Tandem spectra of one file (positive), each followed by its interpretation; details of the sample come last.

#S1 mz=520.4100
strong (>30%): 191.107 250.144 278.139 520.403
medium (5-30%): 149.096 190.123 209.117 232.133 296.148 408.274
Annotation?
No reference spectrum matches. Candidate ion formulas, none certain: C30H54N3O4+ 0.61. The first would be C30H53N3O4 as [M+H]+. Assuming C30H54N3O4+: peaks explained: 278.139 C15H20NO4+, 250.144 C14H20NO3+, 232.133 C14H18NO2+, 209.117 C12H17O3+, 191.107 C12H15O2+, 190.123 C12H16NO+, 149.096 C10H13O+. Observed at 372 s.

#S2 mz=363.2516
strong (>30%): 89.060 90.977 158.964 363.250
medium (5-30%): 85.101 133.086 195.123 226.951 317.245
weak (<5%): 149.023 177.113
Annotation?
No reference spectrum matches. No confident formula. Fragments with one fitting formula: 89.060 C4H9O2+, 85.101 C6H13+. Observed at 329 s.

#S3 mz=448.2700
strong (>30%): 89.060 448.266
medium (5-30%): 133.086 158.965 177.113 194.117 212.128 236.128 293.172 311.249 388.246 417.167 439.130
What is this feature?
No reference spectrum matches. No confident formula. Fragments with one fitting formula: 133.086 C6H13O3+, 89.060 C4H9O2+. Observed at 325 s.

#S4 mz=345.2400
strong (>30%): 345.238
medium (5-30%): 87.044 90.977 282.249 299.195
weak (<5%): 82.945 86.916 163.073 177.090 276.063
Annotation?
Tentative composition C20H34NaO3+. This ion alone may not settle the call. Observed at 324 s.

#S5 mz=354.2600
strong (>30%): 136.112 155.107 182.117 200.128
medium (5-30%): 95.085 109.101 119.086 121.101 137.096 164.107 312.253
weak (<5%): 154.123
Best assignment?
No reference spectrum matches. No confident formula. Fragments with one fitting formula: 136.112 C9H14N+, 121.101 C9H13+, 119.086 C9H11+, 109.101 C8H13+, 95.085 C7H11+. Observed at 329 s.

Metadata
Sample origin: Zea mays
Instrument: Q-Exactive
Preparation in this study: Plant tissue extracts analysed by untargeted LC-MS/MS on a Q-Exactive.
Treatment: uninoculated control
Time: time point T1
Material: root
Study: Corn Time Laps II
Keywords: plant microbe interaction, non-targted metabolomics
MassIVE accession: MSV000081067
